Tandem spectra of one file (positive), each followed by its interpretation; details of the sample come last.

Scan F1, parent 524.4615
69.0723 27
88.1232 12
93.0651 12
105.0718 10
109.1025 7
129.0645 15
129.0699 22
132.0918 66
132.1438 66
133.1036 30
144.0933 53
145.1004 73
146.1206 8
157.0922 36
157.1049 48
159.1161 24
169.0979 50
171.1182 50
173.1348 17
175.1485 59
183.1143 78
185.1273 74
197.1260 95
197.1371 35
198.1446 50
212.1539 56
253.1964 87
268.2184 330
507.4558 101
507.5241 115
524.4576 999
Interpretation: Low-mass fragments fit 159.1161 C12H15+, 145.1004 C11H13+, 129.0699 C10H9+. Elutes at 9.1 min.

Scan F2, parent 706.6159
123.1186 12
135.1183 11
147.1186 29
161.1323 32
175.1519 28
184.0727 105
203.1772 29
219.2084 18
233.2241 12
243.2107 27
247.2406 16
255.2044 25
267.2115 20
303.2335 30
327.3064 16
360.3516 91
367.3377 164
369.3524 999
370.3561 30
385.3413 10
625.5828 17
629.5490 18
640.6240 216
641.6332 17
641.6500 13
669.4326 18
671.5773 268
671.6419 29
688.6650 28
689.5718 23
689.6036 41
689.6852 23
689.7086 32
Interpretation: Likely the lipid CE 20:4;O (C47H76O3, [M+NH4]+). This scan alone may not settle the call. Elutes at 9.2 min.
Peaks: 367.3377: C27H43+; 369.3524: C27H45+; 671.5773: C47H75O2+

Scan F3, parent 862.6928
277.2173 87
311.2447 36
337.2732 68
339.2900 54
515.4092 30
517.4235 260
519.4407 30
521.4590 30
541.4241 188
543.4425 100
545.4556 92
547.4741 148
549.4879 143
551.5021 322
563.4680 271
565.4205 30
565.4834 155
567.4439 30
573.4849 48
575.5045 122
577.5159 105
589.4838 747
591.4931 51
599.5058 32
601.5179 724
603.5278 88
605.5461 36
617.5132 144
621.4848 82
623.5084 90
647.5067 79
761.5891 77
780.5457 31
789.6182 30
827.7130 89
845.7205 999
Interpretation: The ion is C55H92NO6+. Class: Glycerolipids. Elutes at 9.4 min.
Peaks: 277.2173: C18H29O2+; 337.2732: C21H37O3+; 339.2900: C21H39O3+; 517.4235: C33H57O4+; 541.4241: C35H57O4+; 543.4425: C35H59O4+; 545.4556: C35H61O4+; 547.4741: C35H63O4+; 549.4879: C35H65O4+; 551.5021: C35H67O4+; 563.4680: C35H63O5+; 565.4834: C35H65O5+; 573.4849: C37H65O4+; 575.5045: C37H67O4+; 589.4838: C37H65O5+; 601.5179: C39H69O4+; 617.5132: C39H69O5+; 621.4848: C41H65O4+; 647.5067: C43H67O4+

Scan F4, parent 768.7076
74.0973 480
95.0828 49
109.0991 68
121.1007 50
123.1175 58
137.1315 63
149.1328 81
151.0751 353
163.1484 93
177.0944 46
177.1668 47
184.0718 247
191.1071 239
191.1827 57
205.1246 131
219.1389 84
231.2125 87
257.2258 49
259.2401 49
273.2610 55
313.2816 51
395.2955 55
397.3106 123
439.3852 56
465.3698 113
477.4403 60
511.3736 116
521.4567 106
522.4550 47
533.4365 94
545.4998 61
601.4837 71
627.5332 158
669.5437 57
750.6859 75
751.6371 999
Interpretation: Ion formula probably C47H94NO6+. This spectrum alone may not be enough to confirm it. Elutes at 9.5 min.

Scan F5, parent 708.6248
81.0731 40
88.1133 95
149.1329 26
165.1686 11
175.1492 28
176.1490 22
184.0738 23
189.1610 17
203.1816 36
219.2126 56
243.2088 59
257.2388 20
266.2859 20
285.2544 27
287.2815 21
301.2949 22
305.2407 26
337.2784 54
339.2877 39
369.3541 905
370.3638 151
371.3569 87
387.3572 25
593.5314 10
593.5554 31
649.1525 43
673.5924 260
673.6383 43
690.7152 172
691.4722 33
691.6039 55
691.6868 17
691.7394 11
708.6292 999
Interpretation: Ion formula probably C47H82NO3+. Class: Steroids and steroid derivatives. Elutes at 9.7 min.
Ranked candidates for C47H78O3 [M+NH4]+: CCCCCC=CCC=CCC=CCC=CCCCC(=O)OC1CC(O)CC2CCC3C4CCC(C(C)CCCC(C)C)C4(C)CCC3C21C, p=11%; not listed, p=89%
Peaks: 339.2877: C21H39O3+; 369.3541: C27H45+; 673.5924: C47H77O2+; 691.6039: C47H79O3+; 708.6292: C47H82NO3+ precursor

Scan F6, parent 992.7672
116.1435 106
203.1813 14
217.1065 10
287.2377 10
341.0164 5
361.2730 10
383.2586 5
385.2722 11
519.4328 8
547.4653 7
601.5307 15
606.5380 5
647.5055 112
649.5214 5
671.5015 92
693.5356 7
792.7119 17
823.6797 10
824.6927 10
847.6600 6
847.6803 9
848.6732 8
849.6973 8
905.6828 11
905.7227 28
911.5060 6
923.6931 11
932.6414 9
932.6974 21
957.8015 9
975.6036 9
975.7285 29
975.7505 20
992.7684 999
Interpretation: Ion formula probably C65H102NO6+. Elutes at 9.8 min.
Peaks: 217.1065: C10H17O5+; 287.2377: C20H31O+; 361.2730: C23H37O3+; 383.2586: C25H35O3+; 385.2722: C25H37O3+; 647.5055: C43H67O4+; 649.5214: C43H69O4+; 671.5015: C45H67O4+; 792.7119: C49H94NO6+; 823.6797: C53H91O6+; 824.6927: C56H90NO3+; 847.6600: C58H87O4+; 848.6732: C54H90NO6+; 849.6973: C55H93O6+; 992.7684: C65H102NO6+ precursor

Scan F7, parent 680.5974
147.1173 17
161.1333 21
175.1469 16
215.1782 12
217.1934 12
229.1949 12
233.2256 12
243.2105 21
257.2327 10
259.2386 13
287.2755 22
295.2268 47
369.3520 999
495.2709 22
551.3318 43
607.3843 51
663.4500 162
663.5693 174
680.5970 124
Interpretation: Tentatively CCCc1oc(CCCCCCCCC(=O)OC2CCC3(C)C(=CCC4C3CCC3(C)C(C(C)CCCC(C)C)CCC43)C2)c(C)c1C or a related isomer (C45H74O3, [M+NH4]+). Class: Steroids and steroid derivatives. Elutes at 10.0 min.
Peaks: 295.2268: C18H31O3+; 369.3520: C27H45+; 663.5693: C45H75O3+; 680.5970: C45H78NO3+ precursor

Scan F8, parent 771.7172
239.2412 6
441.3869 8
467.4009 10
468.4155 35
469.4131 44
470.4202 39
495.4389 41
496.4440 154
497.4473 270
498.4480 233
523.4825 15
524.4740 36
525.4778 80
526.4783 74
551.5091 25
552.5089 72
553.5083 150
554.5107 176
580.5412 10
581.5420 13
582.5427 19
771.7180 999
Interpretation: Ion formula probably C46H95N2O6+. This ion alone may not settle the call. Elutes at 10.0 min.

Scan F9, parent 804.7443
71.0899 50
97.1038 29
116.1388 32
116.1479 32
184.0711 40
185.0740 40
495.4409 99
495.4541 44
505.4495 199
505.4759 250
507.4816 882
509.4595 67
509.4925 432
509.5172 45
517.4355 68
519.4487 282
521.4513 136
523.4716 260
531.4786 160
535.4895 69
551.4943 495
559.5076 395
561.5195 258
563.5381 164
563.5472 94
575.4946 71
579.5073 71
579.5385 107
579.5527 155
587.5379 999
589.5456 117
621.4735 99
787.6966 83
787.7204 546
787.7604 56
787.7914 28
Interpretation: Ion formula probably C51H98NO5+. Elutes at 10.3 min.
Peaks: 495.4409: C31H59O4+; 505.4495: C32H59NO3+•; 509.4595: C32H61O4+; 509.4925: C33H65O3+; 523.4716: C33H63O4+; 531.4786: C35H63O3+; 559.5076: C37H67O3+; 563.5381: C37H71O3+; 579.5385: C37H71O4+; 587.5379: C39H71O3+; 589.5456: C38H71NO3+•; 787.7204: C51H95O5+

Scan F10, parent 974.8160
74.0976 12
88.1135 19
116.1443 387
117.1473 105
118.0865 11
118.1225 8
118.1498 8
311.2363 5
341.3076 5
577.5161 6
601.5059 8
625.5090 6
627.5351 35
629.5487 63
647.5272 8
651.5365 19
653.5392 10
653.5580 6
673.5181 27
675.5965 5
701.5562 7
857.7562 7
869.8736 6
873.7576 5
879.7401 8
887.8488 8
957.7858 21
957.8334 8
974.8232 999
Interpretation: Ion formula probably C63H108NO6+. Elutes at 10.4 min.
Peaks: 627.5351: C41H71O4+; 629.5487: C41H73O4+; 651.5365: C43H71O4+; 673.5181: C45H69O4+; 957.7858: C63H105O6+; 974.8232: C63H108NO6+ precursor

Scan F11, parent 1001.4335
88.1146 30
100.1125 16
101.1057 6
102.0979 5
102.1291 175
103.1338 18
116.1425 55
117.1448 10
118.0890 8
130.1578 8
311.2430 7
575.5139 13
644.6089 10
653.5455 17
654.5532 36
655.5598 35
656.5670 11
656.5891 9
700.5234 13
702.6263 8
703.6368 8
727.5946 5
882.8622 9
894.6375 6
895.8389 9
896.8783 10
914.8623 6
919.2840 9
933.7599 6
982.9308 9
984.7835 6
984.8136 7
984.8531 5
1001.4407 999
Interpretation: Low-mass fragments fit 116.1425 C7H18N+, 100.1125 C6H14N+. Elutes at 10.5 min.

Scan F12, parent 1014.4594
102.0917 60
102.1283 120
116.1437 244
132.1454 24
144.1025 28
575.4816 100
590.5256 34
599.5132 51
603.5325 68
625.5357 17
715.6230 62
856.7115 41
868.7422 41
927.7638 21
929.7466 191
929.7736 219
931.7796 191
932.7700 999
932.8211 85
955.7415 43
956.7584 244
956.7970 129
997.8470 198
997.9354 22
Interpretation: Low-mass fragments fit 116.1437 C7H18N+, 102.1283 C6H16N+, 102.0917 C5H12NO+. Elutes at 10.5 min.

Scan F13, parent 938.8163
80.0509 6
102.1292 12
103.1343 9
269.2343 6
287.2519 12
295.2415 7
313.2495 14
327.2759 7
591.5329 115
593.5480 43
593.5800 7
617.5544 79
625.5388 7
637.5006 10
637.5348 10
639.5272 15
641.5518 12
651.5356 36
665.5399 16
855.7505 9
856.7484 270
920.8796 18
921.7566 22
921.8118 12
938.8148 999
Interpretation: Ion formula probably C60H108NO6+. Elutes at 10.5 min.
Peaks: 591.5329: C38H71O4+; 593.5480: C38H73O4+; 641.5518: C42H73O4+; 651.5356: C43H71O4+; 856.7484: C55H100O6+•; 938.8148: C60H108NO6+ precursor

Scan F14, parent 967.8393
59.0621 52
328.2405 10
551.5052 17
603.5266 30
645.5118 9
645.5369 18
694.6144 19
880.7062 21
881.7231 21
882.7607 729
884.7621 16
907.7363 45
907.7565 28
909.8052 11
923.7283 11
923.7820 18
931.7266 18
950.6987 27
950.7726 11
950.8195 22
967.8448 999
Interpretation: Ion formula probably C61H111N2O6+. This ion alone may not settle the call. Elutes at 10.5 min.

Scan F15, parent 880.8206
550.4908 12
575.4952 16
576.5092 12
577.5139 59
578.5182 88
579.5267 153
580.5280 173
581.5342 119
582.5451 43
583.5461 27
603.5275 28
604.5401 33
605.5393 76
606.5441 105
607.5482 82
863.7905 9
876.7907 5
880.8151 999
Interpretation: Ion formula probably C55H108NO6+. The selected precursor is its M+2 isotope peak. Elutes at 10.6 min.

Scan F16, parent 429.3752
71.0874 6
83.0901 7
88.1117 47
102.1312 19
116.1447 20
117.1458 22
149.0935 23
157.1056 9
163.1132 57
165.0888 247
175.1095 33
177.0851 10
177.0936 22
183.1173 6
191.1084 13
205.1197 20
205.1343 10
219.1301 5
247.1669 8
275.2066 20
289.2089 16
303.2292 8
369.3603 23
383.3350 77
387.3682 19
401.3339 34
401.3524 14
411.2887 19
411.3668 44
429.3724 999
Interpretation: Ion formula probably C29H49O2+. This scan alone may not settle the call. Elutes at 10.7 min.

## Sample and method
Study design: Postmortem serum from infants who died of Sudden Infant Death Syndrome was compared with control infants by lipidomics. Pooled plasma, experiment pool and lipid standard runs serve as quality and reference samples.
Method: positive mode
Run type: pooled QC
Study: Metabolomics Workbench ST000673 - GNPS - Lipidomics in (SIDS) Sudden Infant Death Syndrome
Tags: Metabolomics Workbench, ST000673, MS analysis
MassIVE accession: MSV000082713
